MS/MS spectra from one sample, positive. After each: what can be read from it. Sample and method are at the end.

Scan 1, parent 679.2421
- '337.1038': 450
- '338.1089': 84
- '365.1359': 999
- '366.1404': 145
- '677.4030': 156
Ion formula probably C35H35N8O5S+. This scan alone may not settle the call. Confidence 0.73. RT 10.6 min.
Structure candidates for C35H34N8O5S [M+H]+, most likely first: 0.13 [C-]#[N+]C(=Cc1cc2c(s1)-c1ccc(N(C)CCOC(=O)NCc3ccc(COc4nc(N)nc5nc[nH]c45)cc3)cc1C2(C)C)C(=O)OC; 0.06 COC(=O)C(C#N)=Cc1cc2c(s1)-c1ccc(N(C)CCOC(=O)NCc3ccc(COc4nc(N)nc5nc[nH]c45)cc3)cc1C2(C)C; 0.81 other

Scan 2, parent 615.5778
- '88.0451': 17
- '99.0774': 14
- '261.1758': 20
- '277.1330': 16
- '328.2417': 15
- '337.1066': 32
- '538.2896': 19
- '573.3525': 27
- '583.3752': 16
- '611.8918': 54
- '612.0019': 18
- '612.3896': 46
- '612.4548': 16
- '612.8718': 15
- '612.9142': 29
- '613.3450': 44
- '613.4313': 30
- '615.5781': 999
Ion formula probably C38H76N2NaO2+. This ion alone may not settle the call. RT 10.8 min.

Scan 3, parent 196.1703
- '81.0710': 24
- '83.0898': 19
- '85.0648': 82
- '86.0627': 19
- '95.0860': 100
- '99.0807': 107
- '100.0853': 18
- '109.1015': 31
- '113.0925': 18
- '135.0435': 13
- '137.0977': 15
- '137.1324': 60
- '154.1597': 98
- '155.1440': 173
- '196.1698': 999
Ion formula probably C12H22NO+. Confidence 0.88. RT 11.0 min.
Peak assignments: 85.0648 C5H9O+; 95.0860 C7H11+; 99.0807 C6H11O+ loss of C6H11N; 109.1015 C8H13+ loss of C4H9NO; 137.1324 C10H17+ loss of C2H5NO; 154.1597 C10H20N+ loss of C2H2O; 196.1698 C12H22NO+ (precursor)

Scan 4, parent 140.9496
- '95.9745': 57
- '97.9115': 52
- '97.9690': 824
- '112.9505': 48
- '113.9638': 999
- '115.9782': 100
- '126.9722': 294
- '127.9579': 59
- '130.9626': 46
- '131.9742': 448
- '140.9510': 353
Likely inorganic or metal-containing ion. Confidence 0.80. RT 11.2 min.

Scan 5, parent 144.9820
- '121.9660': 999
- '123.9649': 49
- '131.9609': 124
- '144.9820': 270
Likely inorganic or metal-containing ion. Confidence 0.80. RT 11.0 min.

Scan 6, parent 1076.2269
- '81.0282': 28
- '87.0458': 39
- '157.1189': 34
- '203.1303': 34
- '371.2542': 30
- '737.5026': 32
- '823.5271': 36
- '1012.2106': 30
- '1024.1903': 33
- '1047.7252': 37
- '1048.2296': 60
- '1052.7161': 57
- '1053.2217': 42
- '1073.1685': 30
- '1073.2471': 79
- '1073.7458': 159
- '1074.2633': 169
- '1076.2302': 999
Mass differences fit CO to 1048.2296, CH2O2 + H2O to 1012.2106. RT 10.7 min.

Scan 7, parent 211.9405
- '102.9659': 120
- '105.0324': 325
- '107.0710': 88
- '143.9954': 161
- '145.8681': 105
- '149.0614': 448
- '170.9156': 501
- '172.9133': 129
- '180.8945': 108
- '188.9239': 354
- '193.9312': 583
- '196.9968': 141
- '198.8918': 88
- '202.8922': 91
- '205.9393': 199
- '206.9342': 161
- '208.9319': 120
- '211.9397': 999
Likely inorganic or metal-containing ion. Confidence 0.65. RT 11.1 min.

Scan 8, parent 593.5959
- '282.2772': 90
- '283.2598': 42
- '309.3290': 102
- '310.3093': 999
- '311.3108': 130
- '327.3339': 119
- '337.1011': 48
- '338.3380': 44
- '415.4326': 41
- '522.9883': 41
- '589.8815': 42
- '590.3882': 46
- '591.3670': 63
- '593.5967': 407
Ion formula probably C38H77N2O2+. This scan alone may not settle the call. Confidence 0.83. RT 10.8 min.
Peak assignments: 282.2772 C18H36NO+; 310.3093 C20H40NO+; 593.5967 C38H77N2O2+ (precursor)
Structure candidates for C38H76N2O2 [M+H]+, most likely first: 0.30 CCCCCCCCCCCCCCCCCC(=O)NCCNC(=O)CCCCCCCCCCCCCCCCC; 0.10 CC(C)CCCCCCCCCCCCCCC(=O)NCCNC(=O)CCCCCCCCCCCCCCC(C)C; 0.60 other

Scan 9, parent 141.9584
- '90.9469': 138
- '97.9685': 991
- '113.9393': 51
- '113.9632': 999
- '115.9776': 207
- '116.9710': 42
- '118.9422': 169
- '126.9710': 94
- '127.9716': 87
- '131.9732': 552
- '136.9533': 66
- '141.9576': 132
Likely inorganic or metal-containing ion. Confidence 0.80. RT 11.2 min.

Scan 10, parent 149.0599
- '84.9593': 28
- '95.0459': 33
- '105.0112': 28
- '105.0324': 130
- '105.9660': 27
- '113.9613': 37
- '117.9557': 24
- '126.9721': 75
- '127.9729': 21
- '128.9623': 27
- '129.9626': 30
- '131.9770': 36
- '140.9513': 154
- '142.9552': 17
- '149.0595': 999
Ion formula probably C9H9O2+. RT 11.2 min.

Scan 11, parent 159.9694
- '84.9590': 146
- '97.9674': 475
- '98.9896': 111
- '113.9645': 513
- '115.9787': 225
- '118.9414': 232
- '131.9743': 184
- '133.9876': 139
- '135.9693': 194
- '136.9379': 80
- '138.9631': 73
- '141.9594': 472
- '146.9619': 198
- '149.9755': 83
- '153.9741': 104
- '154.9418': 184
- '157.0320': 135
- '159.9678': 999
Mass differences fit H2O to 141.9594, CO to 131.9743, CO2 to 115.9787, CH2O2 to 113.9645. RT 11.1 min.

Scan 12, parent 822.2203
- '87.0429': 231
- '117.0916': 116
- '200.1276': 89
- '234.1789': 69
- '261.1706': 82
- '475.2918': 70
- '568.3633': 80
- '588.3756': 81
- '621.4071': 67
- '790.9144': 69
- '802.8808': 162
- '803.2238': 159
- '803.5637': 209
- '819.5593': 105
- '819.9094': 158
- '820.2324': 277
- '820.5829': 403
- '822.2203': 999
Fragments with one fitting formula: 117.0916 C6H13O2+. RT 10.7 min.

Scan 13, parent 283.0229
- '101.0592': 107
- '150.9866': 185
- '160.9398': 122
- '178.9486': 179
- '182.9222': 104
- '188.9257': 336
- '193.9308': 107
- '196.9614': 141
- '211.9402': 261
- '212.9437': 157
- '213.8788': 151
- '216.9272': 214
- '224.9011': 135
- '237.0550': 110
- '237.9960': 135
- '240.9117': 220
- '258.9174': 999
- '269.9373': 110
Likely inorganic or metal-containing ion. Confidence 0.65. RT 11.3 min.

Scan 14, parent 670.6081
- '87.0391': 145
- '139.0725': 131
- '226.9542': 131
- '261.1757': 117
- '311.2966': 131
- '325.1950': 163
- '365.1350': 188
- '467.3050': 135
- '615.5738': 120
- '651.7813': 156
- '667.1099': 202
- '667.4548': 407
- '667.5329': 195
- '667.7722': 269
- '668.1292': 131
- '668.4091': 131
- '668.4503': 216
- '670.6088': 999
Composition C42H81NNaO3+; not identified further. This ion alone may not settle the call. RT 10.9 min.

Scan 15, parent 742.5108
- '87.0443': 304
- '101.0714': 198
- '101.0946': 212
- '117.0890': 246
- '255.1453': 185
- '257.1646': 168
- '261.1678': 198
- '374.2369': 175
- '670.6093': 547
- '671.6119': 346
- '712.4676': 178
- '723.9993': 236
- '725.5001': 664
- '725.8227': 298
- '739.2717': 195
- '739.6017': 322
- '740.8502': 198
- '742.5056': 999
Fragments with one fitting formula: 101.0714 C4H9N2O+, 87.0443 C4H7O2+. RT 10.9 min.

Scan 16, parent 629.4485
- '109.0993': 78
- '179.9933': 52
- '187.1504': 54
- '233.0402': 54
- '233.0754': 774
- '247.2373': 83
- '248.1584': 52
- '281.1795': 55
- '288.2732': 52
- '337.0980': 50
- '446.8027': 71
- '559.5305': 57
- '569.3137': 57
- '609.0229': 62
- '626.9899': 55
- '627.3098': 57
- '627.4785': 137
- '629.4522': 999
Ion formula probably C37H61N2O6+. This scan alone may not settle the call. Confidence 0.69. RT 10.8 min.
Peak assignments: 233.0754 C8H13N2O6+; 247.2373 C13H31N2O2+; 629.4522 C37H61N2O6+ (precursor)

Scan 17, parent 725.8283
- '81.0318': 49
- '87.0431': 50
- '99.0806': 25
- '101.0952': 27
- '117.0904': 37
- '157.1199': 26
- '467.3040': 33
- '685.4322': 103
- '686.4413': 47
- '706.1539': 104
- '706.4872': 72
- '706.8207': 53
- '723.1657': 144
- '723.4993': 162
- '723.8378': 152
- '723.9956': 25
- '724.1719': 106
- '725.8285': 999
Fragments with one fitting formula: 99.0806 C6H11O+, 87.0431 C4H7O2+. RT 10.7 min.

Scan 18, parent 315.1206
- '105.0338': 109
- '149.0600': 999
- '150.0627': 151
Likely Diethylene glycol dibenzoate, O=C(OCCOCCOC(=O)c1ccccc1)c1ccccc1 (C18H18O5, [M+H]+). This scan alone may not settle the call. Confidence 0.73. RT 11.2 min.
Peak assignments: 105.0338 C7H5O+ benzoyl; 149.0600 C9H9O2+
Structure candidates for C18H18O5 [M+H]+, most likely first: 0.73 Diethylene glycol dibenzoate, O=C(OCCOCCOC(=O)c1ccccc1)c1ccccc1; 0.27 other

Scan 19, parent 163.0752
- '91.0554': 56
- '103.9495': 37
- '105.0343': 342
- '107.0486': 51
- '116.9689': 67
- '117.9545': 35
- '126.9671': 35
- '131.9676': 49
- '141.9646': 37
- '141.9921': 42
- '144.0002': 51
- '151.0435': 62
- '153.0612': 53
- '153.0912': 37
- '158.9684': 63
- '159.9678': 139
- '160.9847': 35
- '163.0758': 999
Composition C10H11O2+; not identified further. This scan alone may not settle the call. RT 11.2 min.

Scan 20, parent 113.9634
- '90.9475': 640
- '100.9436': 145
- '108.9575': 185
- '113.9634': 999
Likely inorganic or metal-containing ion. Confidence 0.80. RT 11.1 min.

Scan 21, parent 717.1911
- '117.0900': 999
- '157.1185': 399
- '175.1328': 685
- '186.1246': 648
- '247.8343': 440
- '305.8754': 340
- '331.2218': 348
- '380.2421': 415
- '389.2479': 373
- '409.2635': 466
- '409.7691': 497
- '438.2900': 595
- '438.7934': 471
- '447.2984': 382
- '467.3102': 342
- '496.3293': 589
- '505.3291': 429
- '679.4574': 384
Not annotated. RT 10.9 min.

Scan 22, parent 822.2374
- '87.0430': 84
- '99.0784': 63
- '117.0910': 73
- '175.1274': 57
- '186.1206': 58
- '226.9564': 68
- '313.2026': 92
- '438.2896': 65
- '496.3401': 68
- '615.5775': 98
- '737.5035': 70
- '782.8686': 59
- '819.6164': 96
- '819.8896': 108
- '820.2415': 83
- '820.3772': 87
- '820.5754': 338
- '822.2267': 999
Fragments with one fitting formula: 117.0910 C6H13O2+, 87.0430 C4H7O2+. RT 10.8 min.

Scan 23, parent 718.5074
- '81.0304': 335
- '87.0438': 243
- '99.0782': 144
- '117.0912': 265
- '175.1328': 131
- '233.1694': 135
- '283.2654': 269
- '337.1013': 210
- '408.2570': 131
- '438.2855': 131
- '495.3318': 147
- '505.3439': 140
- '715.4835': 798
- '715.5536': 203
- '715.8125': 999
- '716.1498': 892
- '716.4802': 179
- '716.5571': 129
Fragments with one fitting formula: 117.0912 C6H13O2+, 87.0438 C4H7O2+. RT 10.7 min.

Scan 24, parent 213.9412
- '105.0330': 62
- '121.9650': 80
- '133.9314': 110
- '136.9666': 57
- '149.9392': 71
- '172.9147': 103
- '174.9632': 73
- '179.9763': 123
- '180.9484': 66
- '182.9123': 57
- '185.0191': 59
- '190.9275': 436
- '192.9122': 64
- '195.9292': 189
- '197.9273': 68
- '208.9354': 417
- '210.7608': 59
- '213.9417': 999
Likely inorganic or metal-containing ion. Confidence 0.65. RT 11.1 min.

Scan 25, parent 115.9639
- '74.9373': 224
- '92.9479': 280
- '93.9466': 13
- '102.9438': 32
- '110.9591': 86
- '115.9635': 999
Likely inorganic or metal-containing ion. Confidence 0.80. RT 11.1 min.

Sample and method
Species: Homo sapiens
Instrument: maXis
Preparation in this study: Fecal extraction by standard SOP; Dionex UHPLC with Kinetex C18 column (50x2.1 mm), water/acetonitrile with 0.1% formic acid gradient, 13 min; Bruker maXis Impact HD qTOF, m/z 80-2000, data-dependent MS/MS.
Material: feces
Title: Danone fermentation study
